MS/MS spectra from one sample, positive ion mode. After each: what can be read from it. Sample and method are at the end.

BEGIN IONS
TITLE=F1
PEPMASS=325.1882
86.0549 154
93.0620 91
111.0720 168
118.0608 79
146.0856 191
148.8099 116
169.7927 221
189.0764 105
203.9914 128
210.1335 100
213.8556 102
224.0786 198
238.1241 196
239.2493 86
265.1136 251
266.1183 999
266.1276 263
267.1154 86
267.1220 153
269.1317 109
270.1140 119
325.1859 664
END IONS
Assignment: Formula candidates: C20H25N2O2+, score 0.09. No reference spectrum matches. It comes off at 10.7 min. CE 15.

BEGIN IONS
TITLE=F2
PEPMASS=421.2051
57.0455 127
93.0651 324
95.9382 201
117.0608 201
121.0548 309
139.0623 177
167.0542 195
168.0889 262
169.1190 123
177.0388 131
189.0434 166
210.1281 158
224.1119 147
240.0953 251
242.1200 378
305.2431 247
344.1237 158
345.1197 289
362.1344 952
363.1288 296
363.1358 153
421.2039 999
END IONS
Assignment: Neutral losses: C3H9N to 362.1344. Fragments with one fitting formula: 57.0455 C2H5N2+. No confident formula. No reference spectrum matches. It comes off at 6.8 min. CE 15.

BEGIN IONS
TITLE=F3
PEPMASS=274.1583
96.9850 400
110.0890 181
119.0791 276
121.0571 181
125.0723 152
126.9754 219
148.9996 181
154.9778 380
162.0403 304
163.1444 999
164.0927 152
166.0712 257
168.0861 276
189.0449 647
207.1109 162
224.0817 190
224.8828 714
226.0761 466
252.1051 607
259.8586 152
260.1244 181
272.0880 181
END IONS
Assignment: Fragments with one fitting formula: 125.0723 C6H9N2O+, 119.0791 C4H11N2O2+. No confident formula. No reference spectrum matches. It comes off at 7.0 min. CE 15.

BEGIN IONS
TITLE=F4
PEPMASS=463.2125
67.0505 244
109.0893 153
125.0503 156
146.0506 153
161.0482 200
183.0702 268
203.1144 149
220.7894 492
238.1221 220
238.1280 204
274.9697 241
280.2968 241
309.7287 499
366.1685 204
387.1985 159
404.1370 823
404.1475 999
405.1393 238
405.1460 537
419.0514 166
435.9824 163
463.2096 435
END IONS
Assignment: Neutral losses: C3H9N to 404.1370. No confident formula. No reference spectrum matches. It comes off at 10.0 min. CE 15.

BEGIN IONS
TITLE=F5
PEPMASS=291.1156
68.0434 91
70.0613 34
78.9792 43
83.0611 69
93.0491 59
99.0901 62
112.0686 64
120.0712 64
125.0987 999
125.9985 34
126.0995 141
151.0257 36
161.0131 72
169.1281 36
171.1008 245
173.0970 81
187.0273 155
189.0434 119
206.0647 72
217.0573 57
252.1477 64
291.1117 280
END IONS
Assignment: Fragments with one fitting formula: 99.0901 C5H11N2+, 83.0611 C4H7N2+. No confident formula. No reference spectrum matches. It comes off at 10.7 min. CE 15.

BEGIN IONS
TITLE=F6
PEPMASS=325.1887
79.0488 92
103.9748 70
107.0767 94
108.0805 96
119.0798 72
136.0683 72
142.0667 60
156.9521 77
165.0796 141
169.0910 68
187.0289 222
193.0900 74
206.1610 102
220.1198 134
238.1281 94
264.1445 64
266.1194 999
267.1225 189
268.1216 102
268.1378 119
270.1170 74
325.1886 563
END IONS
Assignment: Formula candidates: C20H25N2O2+, score 0.30. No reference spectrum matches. It comes off at 10.2 min. CE 15.

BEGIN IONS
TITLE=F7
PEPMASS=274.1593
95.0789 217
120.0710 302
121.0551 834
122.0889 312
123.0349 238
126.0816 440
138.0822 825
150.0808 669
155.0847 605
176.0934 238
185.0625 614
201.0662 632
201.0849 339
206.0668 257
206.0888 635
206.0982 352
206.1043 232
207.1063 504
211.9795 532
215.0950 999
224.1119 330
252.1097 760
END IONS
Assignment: Neutral losses: C5H8 to 206.0982. No confident formula. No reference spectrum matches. It comes off at 9.2 min. CE 15.

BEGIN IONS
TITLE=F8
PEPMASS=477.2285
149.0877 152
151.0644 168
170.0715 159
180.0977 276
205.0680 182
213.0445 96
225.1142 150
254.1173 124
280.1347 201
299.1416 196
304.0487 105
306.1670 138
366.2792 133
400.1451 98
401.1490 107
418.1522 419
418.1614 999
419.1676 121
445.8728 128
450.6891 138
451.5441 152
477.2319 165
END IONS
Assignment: Neutral losses: C3H9N to 418.1522. Formula candidates: C25H34KN4O3+, score 0.62. If right, neutral C25H34N4O3, [M+K]+. Assuming C25H34KN4O3+: fragment formulas: 418.1522 C22H25KN3O3+, 400.1451 C22H23KN3O2+, 304.0487 C15H11KN3O2+, 280.1347 C18H18NO2+, 254.1173 C16H16NO2+, 225.1142 C13H13N4+, 205.0680 C4H14KN4O3+, 170.0715 C10H8N3+, 151.0644 C6H12KN2+. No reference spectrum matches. It comes off at 8.9 min. CE 15.

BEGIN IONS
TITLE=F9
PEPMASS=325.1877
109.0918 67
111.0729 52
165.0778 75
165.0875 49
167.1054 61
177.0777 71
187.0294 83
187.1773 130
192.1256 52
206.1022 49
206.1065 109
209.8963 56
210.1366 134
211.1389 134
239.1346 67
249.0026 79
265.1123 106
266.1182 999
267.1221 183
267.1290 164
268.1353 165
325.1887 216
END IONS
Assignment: Formula candidates: C20H25N2O2+, score 0.11. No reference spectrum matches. It comes off at 10.5 min. CE 15.

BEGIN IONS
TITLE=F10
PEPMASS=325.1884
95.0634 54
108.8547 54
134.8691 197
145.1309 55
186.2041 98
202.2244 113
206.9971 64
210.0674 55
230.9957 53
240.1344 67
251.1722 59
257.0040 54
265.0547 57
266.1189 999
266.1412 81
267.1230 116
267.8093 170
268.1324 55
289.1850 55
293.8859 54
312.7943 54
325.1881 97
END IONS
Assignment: Formula candidates: C20H25N2O2+, score 0.14. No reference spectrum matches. It comes off at 9.3 min. CE 15.

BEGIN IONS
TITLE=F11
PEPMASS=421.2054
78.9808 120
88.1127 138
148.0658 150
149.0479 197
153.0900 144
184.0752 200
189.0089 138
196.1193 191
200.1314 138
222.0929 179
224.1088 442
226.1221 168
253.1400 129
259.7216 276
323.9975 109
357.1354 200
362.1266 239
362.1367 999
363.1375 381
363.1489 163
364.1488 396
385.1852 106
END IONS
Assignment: Neutral losses: 2 H2O to 385.1852. Fragments with one fitting formula: 88.1127 C5H14N+. No confident formula. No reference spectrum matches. It comes off at 9.6 min. CE 15.

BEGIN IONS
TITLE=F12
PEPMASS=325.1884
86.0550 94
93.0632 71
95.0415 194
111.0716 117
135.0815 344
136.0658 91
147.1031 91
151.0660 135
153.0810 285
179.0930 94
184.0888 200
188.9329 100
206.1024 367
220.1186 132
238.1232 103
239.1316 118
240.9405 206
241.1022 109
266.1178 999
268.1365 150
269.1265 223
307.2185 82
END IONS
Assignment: Neutral losses: C4H8 to 269.1265. Formula candidates: C20H25N2O2+, score 0.21. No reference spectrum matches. It comes off at 8.6 min. CE 15.

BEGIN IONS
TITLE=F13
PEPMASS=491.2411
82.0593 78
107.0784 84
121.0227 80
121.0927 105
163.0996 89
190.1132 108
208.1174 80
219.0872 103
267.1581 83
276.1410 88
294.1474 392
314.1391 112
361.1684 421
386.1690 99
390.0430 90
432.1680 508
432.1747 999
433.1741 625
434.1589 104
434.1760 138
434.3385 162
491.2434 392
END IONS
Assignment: Neutral losses: C3H9N to 432.1680. No confident formula. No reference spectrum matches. It comes off at 6.9 min. CE 15.

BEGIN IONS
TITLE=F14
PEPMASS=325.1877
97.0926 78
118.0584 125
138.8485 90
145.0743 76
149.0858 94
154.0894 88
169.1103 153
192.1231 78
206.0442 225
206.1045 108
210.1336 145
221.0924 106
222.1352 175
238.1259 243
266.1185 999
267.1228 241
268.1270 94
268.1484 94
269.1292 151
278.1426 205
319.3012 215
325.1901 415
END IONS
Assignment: Formula candidates: C20H25N2O2+, score 0.10. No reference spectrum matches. It comes off at 9.5 min. CE 15.

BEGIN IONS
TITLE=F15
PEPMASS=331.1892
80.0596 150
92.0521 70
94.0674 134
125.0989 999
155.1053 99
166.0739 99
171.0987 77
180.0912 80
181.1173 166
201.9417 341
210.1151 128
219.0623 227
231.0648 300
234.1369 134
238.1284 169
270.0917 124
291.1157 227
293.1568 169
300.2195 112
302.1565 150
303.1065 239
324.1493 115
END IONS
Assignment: Tentative composition C20H27O4+. Much of the strong signal is not assigned to this ion. It comes off at 9.9 min. CE 15.

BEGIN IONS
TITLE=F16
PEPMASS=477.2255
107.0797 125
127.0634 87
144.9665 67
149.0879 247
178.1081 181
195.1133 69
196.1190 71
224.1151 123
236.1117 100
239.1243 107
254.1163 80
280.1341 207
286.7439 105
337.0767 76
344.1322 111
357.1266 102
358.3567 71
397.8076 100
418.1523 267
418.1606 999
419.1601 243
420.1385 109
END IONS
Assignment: Neutral losses: C3H9N to 418.1523. Fragments with one fitting formula: 107.0797 C3H11N2O2+. No confident formula. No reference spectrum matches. It comes off at 8.6 min. CE 15.

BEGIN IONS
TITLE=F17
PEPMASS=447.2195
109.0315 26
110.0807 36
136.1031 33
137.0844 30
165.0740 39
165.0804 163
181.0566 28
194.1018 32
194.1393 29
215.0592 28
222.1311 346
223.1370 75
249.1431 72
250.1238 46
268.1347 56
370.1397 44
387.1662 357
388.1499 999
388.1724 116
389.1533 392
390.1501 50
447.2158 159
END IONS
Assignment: Formula candidates: C26H31N4OS+, score 0.12. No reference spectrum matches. It comes off at 9.9 min. CE 15.

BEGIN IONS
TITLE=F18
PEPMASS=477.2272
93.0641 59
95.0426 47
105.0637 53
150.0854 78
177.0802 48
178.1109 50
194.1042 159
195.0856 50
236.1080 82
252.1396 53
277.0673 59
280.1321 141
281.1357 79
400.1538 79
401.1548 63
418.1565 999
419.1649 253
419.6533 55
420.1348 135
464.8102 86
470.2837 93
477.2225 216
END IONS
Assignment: Neutral losses: C3H9N to 418.1565. Fragments with one fitting formula: 105.0637 C3H9N2O2+. No confident formula. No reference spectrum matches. It comes off at 10.2 min. CE 15.

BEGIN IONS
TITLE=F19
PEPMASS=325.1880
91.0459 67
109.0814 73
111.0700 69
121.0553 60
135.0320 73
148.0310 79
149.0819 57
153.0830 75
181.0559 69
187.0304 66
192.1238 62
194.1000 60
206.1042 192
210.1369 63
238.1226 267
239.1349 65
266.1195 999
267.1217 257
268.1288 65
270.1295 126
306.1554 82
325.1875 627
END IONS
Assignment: Formula candidates: C20H25N2O2+, score 0.18. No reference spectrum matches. It comes off at 10.3 min. CE 15.

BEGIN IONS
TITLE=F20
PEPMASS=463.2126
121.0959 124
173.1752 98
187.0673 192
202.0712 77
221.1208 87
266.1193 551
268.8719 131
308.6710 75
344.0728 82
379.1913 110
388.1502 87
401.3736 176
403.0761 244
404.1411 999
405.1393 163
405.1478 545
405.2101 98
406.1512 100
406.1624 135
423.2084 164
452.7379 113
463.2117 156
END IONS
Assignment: Neutral losses: C3H9N to 404.1411. Fragments with one fitting formula: 173.1752 C8H21N4+. No confident formula. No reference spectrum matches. It comes off at 9.8 min. CE 15.

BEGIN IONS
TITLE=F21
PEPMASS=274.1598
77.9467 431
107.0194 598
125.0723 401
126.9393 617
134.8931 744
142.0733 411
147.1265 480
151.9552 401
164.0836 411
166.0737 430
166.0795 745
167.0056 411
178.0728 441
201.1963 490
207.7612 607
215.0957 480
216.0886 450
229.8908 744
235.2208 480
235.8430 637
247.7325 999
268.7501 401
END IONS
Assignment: Fragments with one fitting formula: 125.0723 C6H9N2O+. No confident formula. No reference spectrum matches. It comes off at 8.7 min. CE 15.

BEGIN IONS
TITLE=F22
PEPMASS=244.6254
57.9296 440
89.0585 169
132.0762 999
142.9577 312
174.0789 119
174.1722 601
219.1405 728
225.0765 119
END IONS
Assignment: No confident formula. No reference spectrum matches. It comes off at 8.7 min. CE 15.

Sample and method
Instrument: Waters SYNAPT G2-S
